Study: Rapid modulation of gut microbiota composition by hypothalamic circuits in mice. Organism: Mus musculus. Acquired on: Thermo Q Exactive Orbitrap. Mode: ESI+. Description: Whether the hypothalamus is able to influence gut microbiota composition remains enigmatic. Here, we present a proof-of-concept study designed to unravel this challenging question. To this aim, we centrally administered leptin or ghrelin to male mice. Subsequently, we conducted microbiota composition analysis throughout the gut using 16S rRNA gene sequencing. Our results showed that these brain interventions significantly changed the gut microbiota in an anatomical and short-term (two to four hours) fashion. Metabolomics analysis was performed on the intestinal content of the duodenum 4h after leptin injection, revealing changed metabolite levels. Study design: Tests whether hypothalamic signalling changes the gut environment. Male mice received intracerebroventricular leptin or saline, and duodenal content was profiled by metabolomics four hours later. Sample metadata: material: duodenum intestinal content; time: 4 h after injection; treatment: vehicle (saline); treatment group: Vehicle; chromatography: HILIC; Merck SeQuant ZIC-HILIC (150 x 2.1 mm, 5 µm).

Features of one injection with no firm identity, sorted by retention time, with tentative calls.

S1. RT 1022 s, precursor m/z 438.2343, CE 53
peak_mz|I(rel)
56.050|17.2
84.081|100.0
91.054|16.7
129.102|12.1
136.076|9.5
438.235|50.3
Tentative composition C20H32N5O6+.
Candidates for C20H31N5O6 [M+H]+, with the chance of each: 14% Gln-Lys-Tyr, NCCCCC(NC(=O)C(N)CCC(N)=O)C(=O)NC(Cc1ccc(O)cc1)C(=O)O | 6% Lys-Tyr-Gln, NCCCCC(N)C(=O)NC(Cc1ccc(O)cc1)C(=O)NC(CCC(N)=O)C(=O)O | 5% Tyr-Lys-Gln, NCCCCC(NC(=O)C(N)Cc1ccc(O)cc1)C(=O)NC(CCC(N)=O)C(=O)O | 4% Lys-Gln-Tyr, NCCCCC(N)C(=O)NC(CCC(N)=O)C(=O)NC(Cc1ccc(O)cc1)C(=O)O | 71% not listed
Peaks: 438.235 precursor | 136.076 C8H10NO+ | 129.102 C6H13N2O+ | 91.054 C7H7+ | 84.081 C5H10N+ | 56.050 C3H6N+

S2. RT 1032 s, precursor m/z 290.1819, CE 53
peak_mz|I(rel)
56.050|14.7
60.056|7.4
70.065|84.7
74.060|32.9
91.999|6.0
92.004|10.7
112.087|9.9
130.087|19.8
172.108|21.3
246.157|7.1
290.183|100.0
Fragments with one fitting formula: 172.108 C7H14N3O2+, 112.087 C5H10N3+, 74.060 C3H8NO+, 70.065 C4H8N+, 56.050 C3H6N+. Often a marker: 70.065 (proline immonium); isomers are possible. Candidate ion formulas, none certain: C11H24N5O4+, score 0.25. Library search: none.

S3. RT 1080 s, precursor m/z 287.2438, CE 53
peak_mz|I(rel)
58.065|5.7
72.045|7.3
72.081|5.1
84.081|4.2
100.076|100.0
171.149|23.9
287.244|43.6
Tentatively N1,N12-Diacetylspermine, CC(=O)NCCCNCCCCNCCCNC(C)=O (C14H30N4O2, [M+H]+).
Candidates for C14H30N4O2 [M+H]+, with the chance of each: 64% N1,N12-Diacetylspermine, CC(=O)NCCCNCCCCNCCCNC(C)=O | 36% not listed
Peaks: 287.244 precursor | 171.149 C9H19N2O+ | 100.076 C5H10NO+ | 84.081 C5H10N+ | 72.081 C4H10N+ | 72.045 C3H6NO+ | 58.065 C3H8N+
